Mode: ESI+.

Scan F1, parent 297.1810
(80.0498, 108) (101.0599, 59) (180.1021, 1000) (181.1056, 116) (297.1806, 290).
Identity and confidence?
Tentative composition C15H25N2O4+. A better scan would help confirm this. Estimated probability 0.73. Retention time: 1.9 min.

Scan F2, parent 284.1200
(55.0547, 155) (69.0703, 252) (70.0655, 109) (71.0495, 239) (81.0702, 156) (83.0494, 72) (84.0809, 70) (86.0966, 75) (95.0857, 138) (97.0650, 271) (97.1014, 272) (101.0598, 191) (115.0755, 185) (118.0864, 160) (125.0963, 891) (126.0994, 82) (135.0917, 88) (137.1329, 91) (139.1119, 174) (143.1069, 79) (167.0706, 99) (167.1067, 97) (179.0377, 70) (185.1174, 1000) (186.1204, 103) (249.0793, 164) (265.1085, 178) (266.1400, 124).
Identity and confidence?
Fragments with one fitting formula: 118.0864 C5H12NO2+, 86.0966 C5H12N+, 84.0809 C5H10N+, 81.0702 C6H9+, 71.0495 C4H7O+, 70.0655 C4H8N+, 69.0703 C5H9+, 55.0547 C4H7+. No confident formula. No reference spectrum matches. Retention time: 1.9 min.

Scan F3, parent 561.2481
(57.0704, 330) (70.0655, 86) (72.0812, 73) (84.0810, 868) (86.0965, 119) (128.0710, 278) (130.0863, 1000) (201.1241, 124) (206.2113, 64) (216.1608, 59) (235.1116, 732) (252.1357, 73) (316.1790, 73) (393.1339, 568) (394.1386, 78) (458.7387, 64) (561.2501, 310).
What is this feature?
Fragments with one fitting formula: 128.0710 C6H10NO2+, 86.0965 C5H12N+, 84.0810 C5H10N+, 72.0812 C4H10N+, 70.0655 C4H8N+, 57.0704 C4H9+. No confident formula. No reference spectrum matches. Retention time: 1.9 min.

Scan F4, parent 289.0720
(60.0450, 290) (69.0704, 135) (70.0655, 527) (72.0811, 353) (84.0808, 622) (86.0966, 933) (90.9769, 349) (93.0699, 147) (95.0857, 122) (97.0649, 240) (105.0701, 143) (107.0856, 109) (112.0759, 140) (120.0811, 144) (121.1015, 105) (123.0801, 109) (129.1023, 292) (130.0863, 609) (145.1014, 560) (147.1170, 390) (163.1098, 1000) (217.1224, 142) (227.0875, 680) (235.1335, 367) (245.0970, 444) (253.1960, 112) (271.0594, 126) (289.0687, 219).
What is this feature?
Fragments with one fitting formula: 145.1014 C11H13+, 120.0811 C8H10N+, 93.0699 C7H9+, 86.0966 C5H12N+, 84.0808 C5H10N+, 72.0811 C4H10N+, 70.0655 C4H8N+, 60.0450 C2H6NO+. No confident formula. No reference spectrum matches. Retention time: 2.0 min.

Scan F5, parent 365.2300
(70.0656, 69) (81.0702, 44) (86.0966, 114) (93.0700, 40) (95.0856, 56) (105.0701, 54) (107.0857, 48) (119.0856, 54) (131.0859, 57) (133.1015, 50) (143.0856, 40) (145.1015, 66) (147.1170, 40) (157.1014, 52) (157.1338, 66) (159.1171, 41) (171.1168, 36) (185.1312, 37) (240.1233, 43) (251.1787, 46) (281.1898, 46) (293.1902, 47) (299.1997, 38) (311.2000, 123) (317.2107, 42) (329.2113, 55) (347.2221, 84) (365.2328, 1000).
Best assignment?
Neutral losses: 3 H2O to 311.2000. Fragments with one fitting formula: 157.1014 C12H13+, 145.1015 C11H13+, 131.0859 C10H11+, 119.0856 C9H11+, 105.0701 C8H9+, 95.0856 C7H11+, 86.0966 C5H12N+, 70.0656 C4H8N+. No confident formula. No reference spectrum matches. Retention time: 2.0 min.

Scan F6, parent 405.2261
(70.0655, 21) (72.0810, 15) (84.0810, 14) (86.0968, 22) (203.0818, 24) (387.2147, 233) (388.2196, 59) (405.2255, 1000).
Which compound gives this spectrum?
Neutral losses: H2O to 387.2147. Fragments with one fitting formula: 86.0968 C5H12N+, 84.0810 C5H10N+, 72.0810 C4H10N+, 70.0655 C4H8N+. No confident formula. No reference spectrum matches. Retention time: 2.0 min.

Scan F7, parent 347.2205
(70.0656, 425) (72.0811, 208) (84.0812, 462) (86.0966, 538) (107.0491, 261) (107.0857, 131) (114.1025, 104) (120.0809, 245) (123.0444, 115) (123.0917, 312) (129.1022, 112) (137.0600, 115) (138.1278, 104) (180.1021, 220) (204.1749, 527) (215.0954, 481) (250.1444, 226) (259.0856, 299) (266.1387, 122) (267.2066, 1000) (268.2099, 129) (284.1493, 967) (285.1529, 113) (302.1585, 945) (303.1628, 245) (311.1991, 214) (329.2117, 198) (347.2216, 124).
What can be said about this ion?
Neutral losses: 2 H2O to 311.1991. Fragments with one fitting formula: 138.1278 C9H16N+, 123.0917 C7H11N2+, 120.0809 C8H10N+, 107.0857 C8H11+, 86.0966 C5H12N+, 84.0812 C5H10N+, 72.0811 C4H10N+, 70.0656 C4H8N+. No confident formula. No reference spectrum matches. Retention time: 2.0 min.

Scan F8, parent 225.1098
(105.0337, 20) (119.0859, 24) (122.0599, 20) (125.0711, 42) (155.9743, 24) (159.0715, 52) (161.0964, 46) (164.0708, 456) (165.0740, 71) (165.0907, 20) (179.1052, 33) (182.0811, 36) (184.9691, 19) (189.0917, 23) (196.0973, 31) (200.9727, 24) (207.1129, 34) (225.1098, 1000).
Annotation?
Ion formula C10H18NaO4+; adduct and structure open. This ion alone may not settle the call. Retention time: 2.0 min.

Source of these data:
Sample origin: Rattus norvegicus
Instrument: Q Exactive
Preparation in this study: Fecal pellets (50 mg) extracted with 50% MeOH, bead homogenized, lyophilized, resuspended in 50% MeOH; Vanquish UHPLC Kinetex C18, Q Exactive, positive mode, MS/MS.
Material: feces
Dataset: ONR RatStudy
Accession: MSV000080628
